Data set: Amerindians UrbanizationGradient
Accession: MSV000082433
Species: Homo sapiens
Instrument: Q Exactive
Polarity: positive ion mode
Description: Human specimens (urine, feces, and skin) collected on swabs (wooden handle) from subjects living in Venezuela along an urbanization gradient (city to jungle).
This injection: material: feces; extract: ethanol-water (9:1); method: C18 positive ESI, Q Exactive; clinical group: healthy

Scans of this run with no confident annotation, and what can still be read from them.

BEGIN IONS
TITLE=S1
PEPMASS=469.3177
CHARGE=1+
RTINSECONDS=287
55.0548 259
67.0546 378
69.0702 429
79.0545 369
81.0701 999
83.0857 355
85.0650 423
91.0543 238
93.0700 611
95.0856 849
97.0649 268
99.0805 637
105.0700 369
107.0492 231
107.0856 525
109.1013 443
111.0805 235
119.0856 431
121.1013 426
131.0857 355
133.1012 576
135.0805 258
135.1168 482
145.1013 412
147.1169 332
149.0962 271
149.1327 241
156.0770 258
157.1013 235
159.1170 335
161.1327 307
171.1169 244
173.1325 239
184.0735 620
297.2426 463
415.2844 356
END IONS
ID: Tentative formulas, best first: C26H45O7+ (score 0.27, explains 100%). Losses from the precursor: 3 H2O to 415.2844. Small ions: 173.1325 C13H17+, 171.1169 C13H15+, 161.1327 C12H17+, 159.1170 C12H15+, 157.1013 C12H13+, 149.1327 C11H17+, 147.1169 C11H15+, 145.1013 C11H13+, 131.0857 C10H11+, 119.0856 C9H11+, 109.1013 C8H13+, 107.0856 C8H11+, 105.0700 C8H9+, 95.0856 C7H11+, 93.0700 C7H9+, 91.0543 C7H7+, 83.0857 C6H11+, 81.0701 C6H9+, 79.0545 C6H7+, 69.0702 C5H9+, 67.0546 C5H7+, 55.0548 C4H7+.

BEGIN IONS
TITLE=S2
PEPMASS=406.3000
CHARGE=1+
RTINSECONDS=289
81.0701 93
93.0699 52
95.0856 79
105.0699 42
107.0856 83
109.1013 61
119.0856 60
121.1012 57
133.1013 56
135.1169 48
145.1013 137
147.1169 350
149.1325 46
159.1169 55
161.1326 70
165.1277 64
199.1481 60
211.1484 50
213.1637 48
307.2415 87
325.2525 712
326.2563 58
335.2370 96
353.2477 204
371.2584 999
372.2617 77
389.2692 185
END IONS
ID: Small ions: 161.1326 C12H17+, 159.1169 C12H15+, 147.1169 C11H15+, 145.1013 C11H13+, 119.0856 C9H11+, 109.1013 C8H13+, 107.0856 C8H11+, 95.0856 C7H11+, 93.0699 C7H9+, 81.0701 C6H9+.

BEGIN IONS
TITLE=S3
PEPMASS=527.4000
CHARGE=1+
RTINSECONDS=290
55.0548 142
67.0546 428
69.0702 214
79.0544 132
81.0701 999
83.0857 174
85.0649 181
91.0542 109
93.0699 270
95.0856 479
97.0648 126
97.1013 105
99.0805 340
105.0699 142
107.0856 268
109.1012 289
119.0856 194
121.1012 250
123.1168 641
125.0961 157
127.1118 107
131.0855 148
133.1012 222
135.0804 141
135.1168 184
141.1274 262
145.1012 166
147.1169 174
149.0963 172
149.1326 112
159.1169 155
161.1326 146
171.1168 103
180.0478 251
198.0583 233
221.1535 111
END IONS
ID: Tentative formulas, best first: C36H51N2O+ (score 0.14, explains 91%). Small ions: 171.1168 C13H15+, 161.1326 C12H17+, 159.1169 C12H15+, 149.1326 C11H17+, 147.1169 C11H15+, 145.1012 C11H13+, 131.0855 C10H11+, 123.1168 C9H15+, 119.0856 C9H11+, 109.1012 C8H13+, 107.0856 C8H11+, 105.0699 C8H9+, 97.1013 C7H13+, 95.0856 C7H11+, 93.0699 C7H9+, 91.0542 C7H7+, 83.0857 C6H11+, 81.0701 C6H9+, 79.0544 C6H7+, 69.0702 C5H9+, 67.0546 C5H7+, 55.0548 C4H7+.

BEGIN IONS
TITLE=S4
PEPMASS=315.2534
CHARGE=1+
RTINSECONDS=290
55.0547 148 C4H7+
57.0704 153 C4H9+
67.0546 686 C5H7+
69.0702 303 C5H9+
71.0858 402 C5H11+
79.0544 146 C6H7+
81.0701 999 C6H9+
83.0857 214 C6H11+
85.1013 368 C6H13+
91.0543 131 C7H7+
93.0700 268 C7H9+
95.0856 982 C7H11+
97.1012 154 C7H13+
99.0805 379 C6H11O+
105.0700 129 C8H9+
107.0856 263 C8H11+
109.1013 579 C8H13+
113.0961 417 C7H13O+
119.0856 156 C9H11+
121.1012 292
123.1168 287 C9H15+
125.0961 161 C8H13O+
131.0857 133 C10H11+
133.1012 270
135.1167 199
137.1325 183 C10H17+
147.1169 302 C11H15+
149.1325 216 C11H17+
159.1169 126 C12H15+
161.1328 132 C12H17+
163.1482 128 C12H19+
173.1173 131 C9H17O3+
173.1326 129 C13H17+
243.2109 142 C18H27+
261.2211 178 C18H29O+
279.2316 941 C18H31O2+
END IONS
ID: Ion C18H35O4+, likely [M+H]+ of C18H34O4; structure open.

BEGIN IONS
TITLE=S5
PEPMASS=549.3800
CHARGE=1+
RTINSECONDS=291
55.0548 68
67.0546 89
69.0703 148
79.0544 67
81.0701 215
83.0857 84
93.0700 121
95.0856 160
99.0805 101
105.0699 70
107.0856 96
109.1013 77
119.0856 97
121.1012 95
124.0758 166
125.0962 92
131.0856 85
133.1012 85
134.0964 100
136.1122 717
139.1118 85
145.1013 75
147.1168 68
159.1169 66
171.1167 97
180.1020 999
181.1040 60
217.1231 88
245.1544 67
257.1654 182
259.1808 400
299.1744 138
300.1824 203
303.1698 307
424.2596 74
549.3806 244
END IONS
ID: Small ions: 171.1167 C13H15+, 159.1169 C12H15+, 147.1168 C11H15+, 145.1013 C11H13+, 136.1122 C9H14N+, 134.0964 C9H12N+, 131.0856 C10H11+, 119.0856 C9H11+, 109.1013 C8H13+, 107.0856 C8H11+, 105.0699 C8H9+, 95.0856 C7H11+, 93.0700 C7H9+, 83.0857 C6H11+, 81.0701 C6H9+, 79.0544 C6H7+, 69.0703 C5H9+, 67.0546 C5H7+, 55.0548 C4H7+.

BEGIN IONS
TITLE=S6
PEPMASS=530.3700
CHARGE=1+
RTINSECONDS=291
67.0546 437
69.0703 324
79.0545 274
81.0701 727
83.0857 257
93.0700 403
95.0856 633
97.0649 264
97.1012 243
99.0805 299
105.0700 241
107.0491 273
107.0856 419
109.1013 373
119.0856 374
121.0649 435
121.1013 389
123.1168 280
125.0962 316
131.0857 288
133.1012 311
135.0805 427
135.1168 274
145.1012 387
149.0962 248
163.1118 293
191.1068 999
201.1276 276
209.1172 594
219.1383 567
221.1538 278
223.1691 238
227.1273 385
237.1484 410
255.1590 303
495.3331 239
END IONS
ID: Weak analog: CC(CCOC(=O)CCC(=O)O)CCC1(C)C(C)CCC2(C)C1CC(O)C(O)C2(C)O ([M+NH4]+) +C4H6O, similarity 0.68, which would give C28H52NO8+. Tentative formulas, best first: C28H52NO8+ (score 0.29, explains 100%). Losses from the precursor: H2O + NH3 to 495.3331. Small ions: 145.1012 C11H13+, 131.0857 C10H11+, 123.1168 C9H15+, 119.0856 C9H11+, 109.1013 C8H13+, 107.0856 C8H11+, 105.0700 C8H9+, 97.1012 C7H13+, 95.0856 C7H11+, 93.0700 C7H9+, 83.0857 C6H11+, 81.0701 C6H9+, 79.0545 C6H7+, 69.0703 C5H9+, 67.0546 C5H7+.

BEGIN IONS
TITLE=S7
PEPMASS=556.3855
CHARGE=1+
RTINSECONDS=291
55.0548 314 C4H7+
67.0546 561 C5H7+
69.0703 473 C5H9+
79.0545 407 C6H7+
81.0701 999 C6H9+
83.0857 420 C6H11+
85.0650 297 C5H9O+
93.0700 655 C7H9+
95.0856 934 C7H11+
97.0648 435 C6H9O+
97.1013 508 C7H13+
99.0805 450 C6H11O+
105.0699 426 C8H9+
107.0856 710 C8H11+
109.0649 398 C7H9O+
109.1013 615 C8H13+
111.0805 273 C7H11O+
119.0855 516 C9H11+
121.1012 631
123.0804 454 C8H11O+
125.0962 796 C8H13O+
131.0856 390 C10H11+
133.1012 535
135.0805 386 C9H11O+
135.1169 408
137.0962 279 C9H13O+
145.1013 474 C11H13+
147.1169 364 C11H15+
149.0963 469 C10H13O+
151.1118 275 C10H15O+
153.0911 310 C9H13O2+
159.1168 297 C12H15+
161.1326 283 C12H17+
173.1326 273 C13H17+
189.1121 299 C9H17O4+
265.1795 274 C16H25O3+
END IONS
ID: Ion formula probably C30H54NO8+. This scan alone may not settle the call.

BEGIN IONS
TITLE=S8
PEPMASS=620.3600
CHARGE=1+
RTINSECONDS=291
55.0547 82 C4H7+
67.0546 110 C5H7+
69.0702 55 C5H9+
79.0544 69 C6H7+
81.0701 134 C6H9+
83.0857 123 C6H11+
84.0810 124
93.0700 86 C7H9+
95.0856 98 C7H11+
97.1013 372 C7H13+
107.0856 166 C8H11+
109.1013 72 C8H13+
111.0805 43 C7H11O+
119.0856 42 C9H11+
121.1012 70
125.0962 570 C8H13O+
133.1013 41
135.0805 72 C9H11O+
143.1069 45 C8H15O2+
147.1168 40 C11H15+
148.0749 58
153.0911 190 C9H13O2+
171.1020 121 C9H15O3+
180.1019 126 C10H14NO2+
189.1122 541 C9H17O4+
202.0842 46
227.1280 999 C12H19O4+
228.1313 52
245.1384 114 C12H21O5+
379.2120 58
397.2223 370 C21H33O7+
415.2328 467 C21H35O8+
567.3164 71 C30H47O10+
585.3263 70 C30H49O11+
END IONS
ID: Ion formula probably C30H54NO12+.

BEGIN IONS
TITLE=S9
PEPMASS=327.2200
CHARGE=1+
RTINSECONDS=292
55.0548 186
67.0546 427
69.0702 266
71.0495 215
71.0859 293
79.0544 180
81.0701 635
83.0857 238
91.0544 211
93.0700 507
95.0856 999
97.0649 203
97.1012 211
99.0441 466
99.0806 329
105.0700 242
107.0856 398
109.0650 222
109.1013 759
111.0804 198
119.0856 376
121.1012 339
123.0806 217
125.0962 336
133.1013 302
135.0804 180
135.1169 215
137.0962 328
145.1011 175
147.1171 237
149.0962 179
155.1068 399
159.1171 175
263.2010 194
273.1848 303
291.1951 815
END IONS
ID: Small ions: 147.1171 C11H15+, 119.0856 C9H11+, 109.1013 C8H13+, 107.0856 C8H11+, 105.0700 C8H9+, 97.1012 C7H13+, 95.0856 C7H11+, 93.0700 C7H9+, 91.0544 C7H7+, 83.0857 C6H11+, 81.0701 C6H9+, 79.0544 C6H7+, 71.0859 C5H11+, 71.0495 C4H7O+, 69.0702 C5H9+, 67.0546 C5H7+, 55.0548 C4H7+.

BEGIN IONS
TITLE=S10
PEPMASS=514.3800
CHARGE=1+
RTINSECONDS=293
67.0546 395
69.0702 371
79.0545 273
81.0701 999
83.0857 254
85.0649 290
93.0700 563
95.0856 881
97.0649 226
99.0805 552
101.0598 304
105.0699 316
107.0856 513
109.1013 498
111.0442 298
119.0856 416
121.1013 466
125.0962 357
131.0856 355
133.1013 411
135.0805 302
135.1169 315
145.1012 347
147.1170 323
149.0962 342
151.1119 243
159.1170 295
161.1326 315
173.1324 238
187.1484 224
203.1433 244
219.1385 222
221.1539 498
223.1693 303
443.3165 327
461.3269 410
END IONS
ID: Small ions: 173.1324 C13H17+, 161.1326 C12H17+, 159.1170 C12H15+, 147.1170 C11H15+, 145.1012 C11H13+, 131.0856 C10H11+, 119.0856 C9H11+, 109.1013 C8H13+, 107.0856 C8H11+, 105.0699 C8H9+, 95.0856 C7H11+, 93.0700 C7H9+, 83.0857 C6H11+, 81.0701 C6H9+, 79.0545 C6H7+, 69.0702 C5H9+, 67.0546 C5H7+.

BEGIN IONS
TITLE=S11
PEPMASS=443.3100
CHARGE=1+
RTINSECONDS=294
55.0548 314 C4H7+
67.0547 490 C5H7+
69.0703 582 C5H9+
71.0858 314 C5H11+
79.0545 342 C6H7+
81.0701 996 C6H9+
83.0857 491 C6H11+
85.0650 341 C5H9O+
93.0700 707 C7H9+
95.0856 999 C7H11+
97.1012 341 C7H13+
98.9843 849
99.0806 358 C6H11O+
105.0699 415 C8H9+
107.0856 723 C8H11+
109.1013 654 C8H13+
119.0856 530 C9H11+
121.1012 664
125.0961 298 C8H13O+
131.0857 367 C10H11+
133.1013 563
135.1168 456
145.1012 465 C11H13+
147.1169 408 C11H15+
149.0963 885 C10H13O+
155.0106 852
157.1013 341 C12H13+
159.1170 423 C12H15+
168.1020 452
173.1325 349 C13H17+
180.1019 766
201.1277 319 C14H17O+
353.2478 465
371.2582 714
389.2689 871
407.2841 436
END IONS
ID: Ion formula probably C26H44NaO4+. This ion alone may not settle the call.

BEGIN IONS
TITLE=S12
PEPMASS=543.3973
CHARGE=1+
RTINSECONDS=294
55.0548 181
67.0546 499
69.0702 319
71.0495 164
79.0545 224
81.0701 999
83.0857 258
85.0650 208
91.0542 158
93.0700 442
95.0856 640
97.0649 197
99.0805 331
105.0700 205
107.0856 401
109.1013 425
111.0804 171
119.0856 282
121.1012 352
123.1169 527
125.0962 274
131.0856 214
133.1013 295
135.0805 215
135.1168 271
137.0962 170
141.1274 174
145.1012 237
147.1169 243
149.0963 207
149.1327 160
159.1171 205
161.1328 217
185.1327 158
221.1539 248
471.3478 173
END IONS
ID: Small ions: 161.1328 C12H17+, 159.1171 C12H15+, 149.1327 C11H17+, 147.1169 C11H15+, 145.1012 C11H13+, 131.0856 C10H11+, 123.1169 C9H15+, 119.0856 C9H11+, 109.1013 C8H13+, 107.0856 C8H11+, 105.0700 C8H9+, 95.0856 C7H11+, 93.0700 C7H9+, 91.0542 C7H7+, 83.0857 C6H11+, 81.0701 C6H9+, 79.0545 C6H7+, 71.0495 C4H7O+, 69.0702 C5H9+, 67.0546 C5H7+, 55.0548 C4H7+.

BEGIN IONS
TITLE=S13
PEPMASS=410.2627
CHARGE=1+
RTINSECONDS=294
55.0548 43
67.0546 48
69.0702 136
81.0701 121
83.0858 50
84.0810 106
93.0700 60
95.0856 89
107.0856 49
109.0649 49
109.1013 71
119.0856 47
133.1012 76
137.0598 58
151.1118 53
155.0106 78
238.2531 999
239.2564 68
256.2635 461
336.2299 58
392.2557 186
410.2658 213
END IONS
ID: Tentative formulas, best first: C21H36N3O5+ (score 0.36, explains 92%). Small ions: 109.1013 C8H13+, 95.0856 C7H11+, 93.0700 C7H9+, 84.0810 C5H10N+, 81.0701 C6H9+, 69.0702 C5H9+.

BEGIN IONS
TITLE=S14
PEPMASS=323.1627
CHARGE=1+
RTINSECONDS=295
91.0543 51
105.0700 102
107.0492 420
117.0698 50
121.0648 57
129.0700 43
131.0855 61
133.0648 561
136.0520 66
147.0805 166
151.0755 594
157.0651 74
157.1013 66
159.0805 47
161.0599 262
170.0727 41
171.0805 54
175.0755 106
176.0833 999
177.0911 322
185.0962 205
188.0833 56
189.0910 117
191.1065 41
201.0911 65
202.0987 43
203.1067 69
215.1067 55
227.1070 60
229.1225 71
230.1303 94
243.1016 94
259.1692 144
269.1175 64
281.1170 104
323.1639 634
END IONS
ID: Tentative formulas, best first: C21H23O3+ (score 0.51, explains 100%). Assuming C21H23O3+: peaks explained: 281.1170 C18H17O3+, 269.1175 C17H17O3+, 243.1016 C15H15O3+, 229.1225 C15H17O2+, 227.1070 C15H15O2+, 215.1067 C14H15O2+, 203.1067 C13H15O2+, 201.0911 C13H13O2+, 191.1065 C12H15O2+, 189.0910 C12H13O2+, 185.0962 C13H13O+, 177.0911 C11H13O2+, 175.0755 C11H11O2+, 171.0805 C12H11O+, 161.0599 C10H9O2+, 159.0805 C11H11O+, 157.1013 C12H13+, 157.0651 C11H9O+, 151.0755 C9H11O2+, 147.0805 C10H11O+, 133.0648 C9H9O+, 131.0855 C10H11+, 129.0700 C10H9+, 121.0648 C8H9O+, 117.0698 C9H9+, 107.0492 C7H7O+, 105.0700 C8H9+, 91.0543 C7H7+. Losses from the precursor: C3H6 to 281.1170.

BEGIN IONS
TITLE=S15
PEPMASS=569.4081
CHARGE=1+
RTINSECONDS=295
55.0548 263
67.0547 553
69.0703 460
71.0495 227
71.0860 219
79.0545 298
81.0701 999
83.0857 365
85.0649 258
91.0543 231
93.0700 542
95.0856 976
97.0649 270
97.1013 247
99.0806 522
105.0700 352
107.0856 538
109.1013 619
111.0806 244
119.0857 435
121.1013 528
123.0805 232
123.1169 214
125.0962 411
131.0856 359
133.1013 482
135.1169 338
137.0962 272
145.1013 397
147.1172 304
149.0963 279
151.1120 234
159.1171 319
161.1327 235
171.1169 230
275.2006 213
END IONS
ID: Tentative formulas, best first: C32H57O8+ (score 0.10, explains 100%). Small ions: 171.1169 C13H15+, 161.1327 C12H17+, 159.1171 C12H15+, 147.1172 C11H15+, 145.1013 C11H13+, 131.0856 C10H11+, 123.1169 C9H15+, 119.0857 C9H11+, 109.1013 C8H13+, 107.0856 C8H11+, 105.0700 C8H9+, 97.1013 C7H13+, 95.0856 C7H11+, 93.0700 C7H9+, 91.0543 C7H7+, 83.0857 C6H11+, 81.0701 C6H9+, 79.0545 C6H7+, 71.0860 C5H11+, 71.0495 C4H7O+, 69.0703 C5H9+, 67.0547 C5H7+, 55.0548 C4H7+.

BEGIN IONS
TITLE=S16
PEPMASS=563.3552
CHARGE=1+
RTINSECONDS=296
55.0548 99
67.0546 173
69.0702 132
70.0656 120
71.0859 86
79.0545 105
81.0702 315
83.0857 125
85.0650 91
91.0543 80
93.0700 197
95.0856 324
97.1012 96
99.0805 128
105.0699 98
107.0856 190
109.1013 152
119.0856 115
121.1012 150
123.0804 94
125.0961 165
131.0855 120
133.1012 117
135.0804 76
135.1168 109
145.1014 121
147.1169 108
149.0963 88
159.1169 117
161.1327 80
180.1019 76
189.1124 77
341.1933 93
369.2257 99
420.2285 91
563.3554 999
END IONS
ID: Small ions: 161.1327 C12H17+, 159.1169 C12H15+, 147.1169 C11H15+, 145.1014 C11H13+, 131.0855 C10H11+, 119.0856 C9H11+, 109.1013 C8H13+, 107.0856 C8H11+, 105.0699 C8H9+, 97.1012 C7H13+, 95.0856 C7H11+, 93.0700 C7H9+, 91.0543 C7H7+, 83.0857 C6H11+, 81.0702 C6H9+, 79.0545 C6H7+, 71.0859 C5H11+, 70.0656 C4H8N+, 69.0702 C5H9+, 67.0546 C5H7+, 55.0548 C4H7+.
